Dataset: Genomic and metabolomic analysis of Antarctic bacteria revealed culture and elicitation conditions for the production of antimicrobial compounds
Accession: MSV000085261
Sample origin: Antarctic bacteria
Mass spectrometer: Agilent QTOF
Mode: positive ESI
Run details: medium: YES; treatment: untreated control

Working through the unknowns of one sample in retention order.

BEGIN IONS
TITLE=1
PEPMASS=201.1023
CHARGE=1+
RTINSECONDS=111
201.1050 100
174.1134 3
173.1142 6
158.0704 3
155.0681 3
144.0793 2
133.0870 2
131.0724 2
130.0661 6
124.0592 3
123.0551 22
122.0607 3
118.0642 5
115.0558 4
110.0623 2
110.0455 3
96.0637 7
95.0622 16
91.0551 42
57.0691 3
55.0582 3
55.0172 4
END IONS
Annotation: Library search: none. No formula scored well. Mass differences fit C6H6 to 123.0551. By mass alone: 57.0691 C4H9+, 55.0172 C3H3O+.

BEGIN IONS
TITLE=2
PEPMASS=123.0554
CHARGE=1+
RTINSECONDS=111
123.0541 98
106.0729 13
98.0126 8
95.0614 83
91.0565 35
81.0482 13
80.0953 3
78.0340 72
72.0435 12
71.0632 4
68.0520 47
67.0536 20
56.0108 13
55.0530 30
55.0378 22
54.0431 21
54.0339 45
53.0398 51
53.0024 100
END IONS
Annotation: Likely formula C6H6N2O ([M+H]+, ion C6H7N2O+).
Fragment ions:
53.0024 C3HO+ (C3H6N2 lost)
53.0398 C4H5+ (C2H2N2O lost)
54.0339 C3H4N+ (C3H3NO lost)
55.0530 C4H7+ (C2N2O lost)
67.0536 C5H7+ (CN2O lost)
78.0340 C5H4N+ (CH3NO lost)
95.0614 C5H7N2+ (CO lost)
123.0541 C6H7N2O+ (precursor)

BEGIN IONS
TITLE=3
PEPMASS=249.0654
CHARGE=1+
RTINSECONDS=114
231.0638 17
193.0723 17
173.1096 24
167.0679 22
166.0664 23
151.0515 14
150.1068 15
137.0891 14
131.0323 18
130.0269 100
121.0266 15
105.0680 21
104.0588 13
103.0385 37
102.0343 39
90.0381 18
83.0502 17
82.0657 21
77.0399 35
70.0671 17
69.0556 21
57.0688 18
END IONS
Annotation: Tentatively Tryptanthrin, O=C1c2ccccc2-n2c1nc1ccccc1c2=O (C15H8N2O2, [M+H]+).

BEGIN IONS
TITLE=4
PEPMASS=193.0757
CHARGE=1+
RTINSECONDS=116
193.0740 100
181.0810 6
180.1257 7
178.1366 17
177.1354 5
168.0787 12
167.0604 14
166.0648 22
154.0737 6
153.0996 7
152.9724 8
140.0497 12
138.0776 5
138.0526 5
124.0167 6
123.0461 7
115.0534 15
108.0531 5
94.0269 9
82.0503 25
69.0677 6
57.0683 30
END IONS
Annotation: Best ion formula, uncertain: C13H9N2+. Another ion of the same compound would help confirm this.

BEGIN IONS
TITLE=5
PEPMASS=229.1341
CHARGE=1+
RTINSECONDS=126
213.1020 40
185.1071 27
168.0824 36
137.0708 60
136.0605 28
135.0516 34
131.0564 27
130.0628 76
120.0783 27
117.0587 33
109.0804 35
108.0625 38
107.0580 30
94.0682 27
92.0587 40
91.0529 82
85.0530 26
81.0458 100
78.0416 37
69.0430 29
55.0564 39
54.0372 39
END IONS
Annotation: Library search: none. No formula scored well. By mass alone: 81.0458 C4H5N2+, 69.0430 C3H5N2+.

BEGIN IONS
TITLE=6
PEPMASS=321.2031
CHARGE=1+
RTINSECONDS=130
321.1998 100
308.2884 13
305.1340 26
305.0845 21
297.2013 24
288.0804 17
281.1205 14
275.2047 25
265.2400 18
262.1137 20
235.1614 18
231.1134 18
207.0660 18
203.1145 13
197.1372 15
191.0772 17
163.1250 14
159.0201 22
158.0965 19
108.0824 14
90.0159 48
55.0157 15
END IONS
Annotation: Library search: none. No formula scored well. By mass alone: 158.0965 C11H12N+.

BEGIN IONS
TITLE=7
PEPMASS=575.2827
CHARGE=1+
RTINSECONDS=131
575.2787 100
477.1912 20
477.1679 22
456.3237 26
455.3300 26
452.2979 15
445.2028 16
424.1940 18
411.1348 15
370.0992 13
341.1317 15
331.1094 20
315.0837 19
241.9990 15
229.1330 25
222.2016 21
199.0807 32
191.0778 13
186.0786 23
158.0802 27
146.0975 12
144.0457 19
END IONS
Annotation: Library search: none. No formula scored well.

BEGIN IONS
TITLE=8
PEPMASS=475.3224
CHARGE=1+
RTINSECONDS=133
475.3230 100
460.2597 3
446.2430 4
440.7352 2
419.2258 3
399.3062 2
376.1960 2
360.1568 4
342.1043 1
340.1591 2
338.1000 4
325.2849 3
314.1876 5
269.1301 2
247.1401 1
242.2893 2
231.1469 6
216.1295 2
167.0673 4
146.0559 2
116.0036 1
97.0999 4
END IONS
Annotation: Composition C23H48NaO8+; not identified further. Another ion of the same compound would help confirm this.
